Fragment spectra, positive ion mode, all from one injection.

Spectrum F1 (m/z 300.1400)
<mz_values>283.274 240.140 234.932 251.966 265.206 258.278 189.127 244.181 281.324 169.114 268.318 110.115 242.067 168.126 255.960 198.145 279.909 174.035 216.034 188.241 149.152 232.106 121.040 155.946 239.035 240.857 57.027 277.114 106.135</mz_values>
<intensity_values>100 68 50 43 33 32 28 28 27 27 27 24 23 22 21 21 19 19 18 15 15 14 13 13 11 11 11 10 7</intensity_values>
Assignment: Tentative composition C10H18N7O4+. This scan alone may not settle the call. Elutes at 11.9 min.

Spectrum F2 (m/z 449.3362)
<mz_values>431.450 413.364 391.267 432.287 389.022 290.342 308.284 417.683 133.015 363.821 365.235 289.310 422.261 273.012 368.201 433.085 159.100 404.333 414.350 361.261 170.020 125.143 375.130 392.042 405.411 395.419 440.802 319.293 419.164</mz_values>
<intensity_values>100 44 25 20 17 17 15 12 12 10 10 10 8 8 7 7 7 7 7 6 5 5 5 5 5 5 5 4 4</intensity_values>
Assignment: Tentative composition C26H45N2O4+. This scan alone may not settle the call. Much of the strong signal is not assigned to this ion. Elutes at 11.9 min.

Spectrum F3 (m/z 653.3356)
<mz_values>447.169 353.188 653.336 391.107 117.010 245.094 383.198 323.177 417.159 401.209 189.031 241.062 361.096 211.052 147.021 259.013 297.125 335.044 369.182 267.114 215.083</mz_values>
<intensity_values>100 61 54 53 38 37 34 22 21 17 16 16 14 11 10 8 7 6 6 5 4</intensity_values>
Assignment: Tentative composition C34H55O8P2+. Elutes at 11.7 min.
Assigned peaks: m/z 147.021 C5H8O3P+; m/z 189.031 C7H10O4P+; m/z 211.052 C10H12O3P+; m/z 215.083 C10H16O3P+; m/z 241.062 C11H14O4P+; m/z 245.094 C11H18O4P+; m/z 259.013 C6H13O7P2+; m/z 267.114 C14H20O3P+; m/z 297.125 C15H22O4P+; m/z 323.177 C18H28O3P+; m/z 335.044 C12H17O7P2+; m/z 353.188 C19H30O4P+; m/z 361.096 C15H23O6P2+; m/z 369.182 C19H30O5P+; m/z 383.198 C20H32O5P+; m/z 391.107 C16H25O7P2+; m/z 417.159 C19H31O6P2+; m/z 447.169 C20H33O7P2+; m/z 653.336 C34H55O8P2+ (precursor)

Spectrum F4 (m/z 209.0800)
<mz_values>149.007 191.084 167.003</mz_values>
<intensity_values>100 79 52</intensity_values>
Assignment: Tentative composition C11H13O4+. This scan alone may not settle the call. Much of the strong signal is not assigned to this ion. Elutes at 11.8 min.

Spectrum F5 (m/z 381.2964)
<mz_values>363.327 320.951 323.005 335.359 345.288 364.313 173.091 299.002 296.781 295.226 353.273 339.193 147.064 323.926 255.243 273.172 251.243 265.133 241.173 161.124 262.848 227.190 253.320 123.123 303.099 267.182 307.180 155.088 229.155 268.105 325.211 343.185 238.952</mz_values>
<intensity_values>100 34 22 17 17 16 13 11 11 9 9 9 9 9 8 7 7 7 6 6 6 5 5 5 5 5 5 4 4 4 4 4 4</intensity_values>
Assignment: Tentative composition C21H42NaO4+. Another ion of the same compound would help confirm this. Much of the strong signal is not assigned to this ion. Elutes at 11.9 min.

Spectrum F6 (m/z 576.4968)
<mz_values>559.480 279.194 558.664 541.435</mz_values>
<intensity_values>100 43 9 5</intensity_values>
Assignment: Tentative composition C36H66NO4+. This scan alone may not settle the call. Much of the strong signal is not assigned to this ion. Elutes at 11.5 min.

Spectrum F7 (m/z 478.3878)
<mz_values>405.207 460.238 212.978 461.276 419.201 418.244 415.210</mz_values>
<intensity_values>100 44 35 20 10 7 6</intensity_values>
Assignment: Tentative composition C29H52NO4+. This scan alone may not settle the call. Much of the strong signal is not assigned to this ion. Elutes at 11.6 min.

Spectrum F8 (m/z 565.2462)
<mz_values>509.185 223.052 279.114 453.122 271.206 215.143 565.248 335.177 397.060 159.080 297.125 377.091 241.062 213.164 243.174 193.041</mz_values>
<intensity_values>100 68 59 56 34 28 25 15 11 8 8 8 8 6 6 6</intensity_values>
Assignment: Tentative composition C29H43O7P2+. Elutes at 12.0 min.
Assigned peaks: m/z 159.080 C11H11O+; m/z 213.164 C16H21+; m/z 215.143 C15H19O+; m/z 223.052 C11H12O3P+; m/z 241.062 C11H14O4P+; m/z 243.174 C17H23O+; m/z 271.206 C19H27O+; m/z 279.114 C15H20O3P+; m/z 297.125 C15H22O4P+; m/z 335.177 C19H28O3P+; m/z 377.091 C15H23O7P2+ (loss of C14H20); m/z 397.060 C17H19O7P2+ (loss of C12H24); m/z 453.122 C21H27O7P2+ (loss of C8H16); m/z 509.185 C25H35O7P2+ (loss of C4H8); m/z 565.248 C29H43O7P2+ (precursor)

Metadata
Species: Homo sapiens
Acquired on: LTQ Velos ETD
Study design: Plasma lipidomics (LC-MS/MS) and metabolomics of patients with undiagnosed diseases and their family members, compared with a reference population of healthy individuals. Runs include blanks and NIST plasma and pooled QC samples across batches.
Material: blood plasma
Clinical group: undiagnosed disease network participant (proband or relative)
Method: LC-MS/MS lipidomics, positive mode
Dataset: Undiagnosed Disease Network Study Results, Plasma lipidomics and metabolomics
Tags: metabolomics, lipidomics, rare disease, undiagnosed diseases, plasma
